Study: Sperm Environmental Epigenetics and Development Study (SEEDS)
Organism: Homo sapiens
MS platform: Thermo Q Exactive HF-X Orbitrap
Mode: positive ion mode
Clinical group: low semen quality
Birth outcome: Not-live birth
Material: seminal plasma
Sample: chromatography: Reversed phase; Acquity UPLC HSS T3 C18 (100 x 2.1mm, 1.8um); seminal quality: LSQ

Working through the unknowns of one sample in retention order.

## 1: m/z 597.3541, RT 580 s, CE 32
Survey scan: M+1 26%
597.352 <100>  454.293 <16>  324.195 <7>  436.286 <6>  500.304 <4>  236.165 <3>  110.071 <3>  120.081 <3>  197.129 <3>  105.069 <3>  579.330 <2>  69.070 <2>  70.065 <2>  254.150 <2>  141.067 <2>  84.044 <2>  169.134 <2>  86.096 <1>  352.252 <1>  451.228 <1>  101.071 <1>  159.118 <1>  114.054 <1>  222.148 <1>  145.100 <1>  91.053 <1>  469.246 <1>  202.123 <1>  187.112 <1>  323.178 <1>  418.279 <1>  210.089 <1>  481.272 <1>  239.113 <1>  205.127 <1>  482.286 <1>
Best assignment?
By mass alone: 169.134 C9H17N2O+, 120.081 C8H10N+, 110.071 C5H8N3+, 101.071 C4H9N2O+, 86.096 C5H12N+, 84.044 C4H6NO+, 70.065 C4H8N+, 69.070 C5H9+. Possible markers: 120.081 (phenylalanine immonium), 110.071 (histidine immonium). Formula: undetermined. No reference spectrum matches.

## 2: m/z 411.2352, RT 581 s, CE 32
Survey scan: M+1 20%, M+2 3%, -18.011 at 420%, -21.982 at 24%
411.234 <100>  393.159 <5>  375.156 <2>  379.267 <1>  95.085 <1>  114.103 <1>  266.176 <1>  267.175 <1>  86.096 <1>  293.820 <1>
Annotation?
By mass alone: 114.103 C5H12N3+, 95.085 C7H11+. Formula: undetermined. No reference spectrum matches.

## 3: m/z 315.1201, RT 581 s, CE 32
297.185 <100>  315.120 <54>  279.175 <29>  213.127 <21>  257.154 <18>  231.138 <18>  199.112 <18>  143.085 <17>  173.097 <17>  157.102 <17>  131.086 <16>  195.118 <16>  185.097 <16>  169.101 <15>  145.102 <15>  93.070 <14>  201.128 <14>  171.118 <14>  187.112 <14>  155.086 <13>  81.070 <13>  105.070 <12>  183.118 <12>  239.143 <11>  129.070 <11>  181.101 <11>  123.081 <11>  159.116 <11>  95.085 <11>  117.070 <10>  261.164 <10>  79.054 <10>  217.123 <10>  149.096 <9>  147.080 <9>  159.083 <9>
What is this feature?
The ion is C16H20NaO5+. Another ion of the same compound would help confirm this. The spectrum may be mixed.
Annotated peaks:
  79.054 C6H7+
  81.070 C6H9+
  93.070 C7H9+
  95.085 C7H11+
  105.070 C8H9+
  117.070 C9H9+
  123.081 C8H11O+
  129.070 C10H9+
  131.086 C10H11+
  143.085 C11H11+
  145.102 C11H13+
  147.080 C10H11O+
  149.096 C10H13O+
  155.086 C12H11+
  157.102 C12H13+
  169.101 C13H13+
  171.118 C13H15+
  173.097 C12H13O+
  181.101 C14H13+
  183.118 C14H15+
  185.097 C13H13O+
  187.112 C13H15O+
  199.112 C14H15O+
  201.128 C14H17O+
  213.127 C15H17O+
  217.123 C14H17O2+
  231.138 C15H19O2+
  315.120 C16H20NaO5+ (precursor)

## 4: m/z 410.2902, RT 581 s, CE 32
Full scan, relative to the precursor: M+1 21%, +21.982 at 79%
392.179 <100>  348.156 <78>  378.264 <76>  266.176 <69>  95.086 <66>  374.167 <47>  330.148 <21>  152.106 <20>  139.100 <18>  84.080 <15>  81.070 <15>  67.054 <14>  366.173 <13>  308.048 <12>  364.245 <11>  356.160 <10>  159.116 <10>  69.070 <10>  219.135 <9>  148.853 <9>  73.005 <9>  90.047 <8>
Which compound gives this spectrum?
Losses from the precursor: CH4O to 378.264. By mass alone: 159.116 C12H15+, 95.086 C7H11+, 84.080 C5H10N+, 81.070 C6H9+, 69.070 C5H9+, 67.054 C5H7+. Possible markers: 84.080 (lysine or pipecolate immonium). Formula: undetermined. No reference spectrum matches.

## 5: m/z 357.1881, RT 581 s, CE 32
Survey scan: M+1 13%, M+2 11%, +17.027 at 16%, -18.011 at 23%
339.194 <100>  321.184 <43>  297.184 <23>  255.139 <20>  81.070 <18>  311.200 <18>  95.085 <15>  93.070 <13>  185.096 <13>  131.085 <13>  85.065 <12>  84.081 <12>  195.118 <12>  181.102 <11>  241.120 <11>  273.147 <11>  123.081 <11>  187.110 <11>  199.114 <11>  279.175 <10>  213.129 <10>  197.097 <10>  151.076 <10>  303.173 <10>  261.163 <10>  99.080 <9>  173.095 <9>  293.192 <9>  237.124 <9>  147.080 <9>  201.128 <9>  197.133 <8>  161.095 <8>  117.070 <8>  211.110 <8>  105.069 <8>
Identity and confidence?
By mass alone: 151.076 C9H11O2+, 131.085 C10H11+, 123.081 C8H11O+, 117.070 C9H9+, 105.069 C8H9+, 99.080 C6H11O+, 95.085 C7H11+, 93.070 C7H9+, 85.065 C5H9O+, 84.081 C5H10N+, 81.070 C6H9+. Formula: undetermined. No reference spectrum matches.

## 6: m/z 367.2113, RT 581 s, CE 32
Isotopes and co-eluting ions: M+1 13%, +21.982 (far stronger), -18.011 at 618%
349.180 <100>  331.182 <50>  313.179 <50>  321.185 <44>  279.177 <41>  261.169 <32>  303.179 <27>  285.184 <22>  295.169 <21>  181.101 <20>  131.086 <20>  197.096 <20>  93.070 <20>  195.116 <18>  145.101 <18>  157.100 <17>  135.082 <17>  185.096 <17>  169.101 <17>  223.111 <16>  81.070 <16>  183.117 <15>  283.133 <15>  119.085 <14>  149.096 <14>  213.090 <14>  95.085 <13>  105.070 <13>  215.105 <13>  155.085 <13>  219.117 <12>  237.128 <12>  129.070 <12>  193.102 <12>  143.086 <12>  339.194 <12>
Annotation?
Likely formula C20H30O6 ([M+H]+, ion C20H31O6+). A better scan would help confirm this.
Annotated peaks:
  81.070 C6H9+
  93.070 C7H9+
  95.085 C7H11+
  105.070 C8H9+
  119.085 C9H11+
  129.070 C10H9+
  131.086 C10H11+
  143.086 C11H11+
  145.101 C11H13+
  149.096 C10H13O+
  169.101 C13H13+
  181.101 C14H13+
  183.117 C14H15+
  185.096 C13H13O+
  193.102 C15H13+
  197.096 C14H13O+
  219.117 C17H15+
  237.128 C17H17O+
  261.169 C13H25O5+
  283.133 C18H19O3+
  295.169 C20H23O2+
  313.179 C20H25O3+

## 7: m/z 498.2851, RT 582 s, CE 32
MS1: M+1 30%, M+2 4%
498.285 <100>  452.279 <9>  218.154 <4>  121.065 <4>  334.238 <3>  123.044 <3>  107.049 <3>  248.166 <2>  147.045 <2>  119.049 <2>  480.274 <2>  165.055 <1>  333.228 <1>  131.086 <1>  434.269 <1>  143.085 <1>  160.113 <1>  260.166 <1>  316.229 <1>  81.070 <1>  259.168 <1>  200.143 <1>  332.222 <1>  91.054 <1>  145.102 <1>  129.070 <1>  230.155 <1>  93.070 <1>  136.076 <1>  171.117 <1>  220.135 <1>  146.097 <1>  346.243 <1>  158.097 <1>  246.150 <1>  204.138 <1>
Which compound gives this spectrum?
Likely formula C29H39NO6 ([M+H]+, ion C29H40NO6+).
Annotated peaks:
  81.070 C6H9+
  91.054 C7H7+
  93.070 C7H9+
  107.049 C7H7O+
  119.049 C8H7O+
  121.065 C8H9O+
  123.044 C7H7O2+
  129.070 C10H9+
  131.086 C10H11+
  136.076 C8H10NO+
  143.085 C11H11+
  145.102 C11H13+
  146.097 C10H12N+
  147.045 C9H7O2+
  158.097 C11H12N+
  160.113 C11H14N+
  165.055 C9H9O3+
  171.117 C13H15+
  200.143 C14H18N+
  204.138 C13H18NO+
  218.154 C14H20NO+
  230.155 C15H20NO+
  246.150 C15H20NO2+
  332.222 C20H30NO3+
  333.228 C17H33O6+
  334.238 C20H32NO3+
  434.269 C28H36NO3+
  452.279 C28H38NO4+
  480.274 C29H38NO5+
  498.285 C29H40NO6+ (precursor)

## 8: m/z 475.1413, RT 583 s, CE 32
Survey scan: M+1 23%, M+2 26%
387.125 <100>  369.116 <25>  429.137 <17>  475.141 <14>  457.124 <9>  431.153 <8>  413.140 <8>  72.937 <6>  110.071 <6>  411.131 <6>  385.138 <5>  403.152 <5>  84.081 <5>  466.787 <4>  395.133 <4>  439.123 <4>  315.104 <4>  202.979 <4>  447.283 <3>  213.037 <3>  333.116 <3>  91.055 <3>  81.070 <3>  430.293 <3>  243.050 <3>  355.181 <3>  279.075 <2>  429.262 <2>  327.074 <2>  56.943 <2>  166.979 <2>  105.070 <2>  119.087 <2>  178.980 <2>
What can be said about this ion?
Losses from the precursor: CH2O2 to 429.137. By mass alone: 110.071 C5H8N3+. Formula: undetermined. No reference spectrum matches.

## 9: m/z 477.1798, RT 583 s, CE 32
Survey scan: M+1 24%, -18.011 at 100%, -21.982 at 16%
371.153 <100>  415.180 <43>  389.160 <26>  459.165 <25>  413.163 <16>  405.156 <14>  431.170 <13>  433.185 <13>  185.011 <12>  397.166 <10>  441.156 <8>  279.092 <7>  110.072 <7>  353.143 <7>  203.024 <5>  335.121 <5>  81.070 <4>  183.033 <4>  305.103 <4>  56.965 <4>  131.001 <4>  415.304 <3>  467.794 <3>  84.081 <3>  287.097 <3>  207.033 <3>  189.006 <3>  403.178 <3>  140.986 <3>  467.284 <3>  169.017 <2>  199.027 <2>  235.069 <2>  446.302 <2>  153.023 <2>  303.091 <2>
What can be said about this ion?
Losses from the precursor: CH2O2 + H2O to 413.163. By mass alone: 110.072 C5H8N3+. Formula: undetermined. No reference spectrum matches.

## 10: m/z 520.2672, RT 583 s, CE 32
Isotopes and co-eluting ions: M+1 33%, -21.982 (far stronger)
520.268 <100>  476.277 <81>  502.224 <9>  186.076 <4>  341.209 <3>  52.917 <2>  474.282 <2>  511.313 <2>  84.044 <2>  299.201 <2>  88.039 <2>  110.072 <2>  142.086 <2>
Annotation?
Likely formula C29H39NO6 ([M+Na]+, ion C29H39NNaO6+). Another ion of the same compound would help confirm this.
Annotated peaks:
  186.076 C8H12NO4+
  476.277 C28H39NNaO4+
  520.268 C29H39NNaO6+ (precursor)

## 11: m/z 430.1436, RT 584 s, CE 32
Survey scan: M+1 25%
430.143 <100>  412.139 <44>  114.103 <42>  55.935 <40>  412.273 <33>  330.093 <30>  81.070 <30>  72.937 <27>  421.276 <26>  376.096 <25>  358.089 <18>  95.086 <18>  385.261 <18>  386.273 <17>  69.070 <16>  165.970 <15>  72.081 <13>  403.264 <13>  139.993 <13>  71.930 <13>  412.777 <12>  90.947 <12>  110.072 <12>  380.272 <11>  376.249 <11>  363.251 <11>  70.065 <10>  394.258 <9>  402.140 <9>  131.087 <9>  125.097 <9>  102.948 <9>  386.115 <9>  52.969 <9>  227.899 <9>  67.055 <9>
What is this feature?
By mass alone: 114.103 C5H12N3+, 95.086 C7H11+, 81.070 C6H9+, 72.081 C4H10N+, 70.065 C4H8N+, 69.070 C5H9+, 67.055 C5H7+. Possible markers: 70.065 (proline immonium). Formula: undetermined. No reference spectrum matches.

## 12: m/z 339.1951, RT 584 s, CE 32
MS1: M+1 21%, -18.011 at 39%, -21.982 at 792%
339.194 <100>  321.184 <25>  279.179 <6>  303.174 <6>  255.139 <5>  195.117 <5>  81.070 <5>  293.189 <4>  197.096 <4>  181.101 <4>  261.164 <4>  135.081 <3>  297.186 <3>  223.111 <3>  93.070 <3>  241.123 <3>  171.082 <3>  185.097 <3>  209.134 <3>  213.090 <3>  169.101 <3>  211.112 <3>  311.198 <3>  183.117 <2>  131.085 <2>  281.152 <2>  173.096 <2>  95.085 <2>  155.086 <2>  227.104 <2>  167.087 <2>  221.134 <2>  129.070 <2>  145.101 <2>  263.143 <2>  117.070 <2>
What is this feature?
Losses from the precursor: H2O to 321.184, 2 H2O to 303.174, C2H2O to 297.186, CH2O2 to 293.189. By mass alone: 169.101 C13H13+, 155.086 C12H11+, 145.101 C11H13+, 135.081 C9H11O+, 131.085 C10H11+, 129.070 C10H9+, 117.070 C9H9+, 95.085 C7H11+, 93.070 C7H9+, 81.070 C6H9+. Formula: undetermined. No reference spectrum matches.

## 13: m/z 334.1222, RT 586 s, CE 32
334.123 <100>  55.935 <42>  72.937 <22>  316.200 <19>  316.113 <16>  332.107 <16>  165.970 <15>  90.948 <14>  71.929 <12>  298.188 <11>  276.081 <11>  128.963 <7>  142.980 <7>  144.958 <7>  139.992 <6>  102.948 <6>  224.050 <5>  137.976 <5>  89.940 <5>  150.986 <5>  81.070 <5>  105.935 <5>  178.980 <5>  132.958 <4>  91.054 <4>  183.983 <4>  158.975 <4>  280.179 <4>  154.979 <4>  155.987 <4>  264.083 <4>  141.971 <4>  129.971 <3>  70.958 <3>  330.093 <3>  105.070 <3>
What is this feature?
Losses from the precursor: H2O to 316.113. By mass alone: 105.070 C8H9+, 91.054 C7H7+, 81.070 C6H9+. Formula: undetermined. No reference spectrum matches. The spectrum may be mixed.

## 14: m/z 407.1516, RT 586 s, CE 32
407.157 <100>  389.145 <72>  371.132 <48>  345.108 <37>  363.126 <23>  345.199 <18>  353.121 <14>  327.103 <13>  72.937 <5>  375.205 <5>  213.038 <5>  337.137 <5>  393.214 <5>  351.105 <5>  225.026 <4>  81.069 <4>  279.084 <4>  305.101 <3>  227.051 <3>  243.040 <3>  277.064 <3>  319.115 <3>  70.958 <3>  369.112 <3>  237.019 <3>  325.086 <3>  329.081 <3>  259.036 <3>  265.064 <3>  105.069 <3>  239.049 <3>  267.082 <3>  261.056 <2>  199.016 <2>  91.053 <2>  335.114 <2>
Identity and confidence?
By mass alone: 81.069 C6H9+. Formula: undetermined. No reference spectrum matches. The spectrum may be mixed.

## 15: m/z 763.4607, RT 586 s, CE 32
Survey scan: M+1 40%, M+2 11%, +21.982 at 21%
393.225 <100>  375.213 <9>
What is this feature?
The ion is C40H68NaO12+. A better scan would help confirm this.
Annotated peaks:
  393.225 C20H34NaO6+

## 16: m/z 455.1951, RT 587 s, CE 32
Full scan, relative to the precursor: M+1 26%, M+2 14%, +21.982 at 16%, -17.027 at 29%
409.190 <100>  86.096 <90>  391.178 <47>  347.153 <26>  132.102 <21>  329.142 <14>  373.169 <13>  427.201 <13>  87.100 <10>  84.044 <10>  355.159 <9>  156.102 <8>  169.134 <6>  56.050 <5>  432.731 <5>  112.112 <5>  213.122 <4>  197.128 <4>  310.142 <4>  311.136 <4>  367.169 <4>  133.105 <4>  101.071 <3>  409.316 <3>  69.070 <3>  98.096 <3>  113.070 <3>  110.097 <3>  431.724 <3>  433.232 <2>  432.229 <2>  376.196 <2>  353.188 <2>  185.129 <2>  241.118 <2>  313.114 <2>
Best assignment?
Losses from the precursor: CO to 427.201, CH2O2 to 409.190. By mass alone: 169.134 C9H17N2O+, 132.102 C6H14NO2+, 86.096 C5H12N+, 84.044 C4H6NO+, 56.050 C3H6N+. Possible markers: 86.096 (leucine or isoleucine immonium). Tentative formulas, best first: C20H31N4O6S+ (score 0.12, explains 87%). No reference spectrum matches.
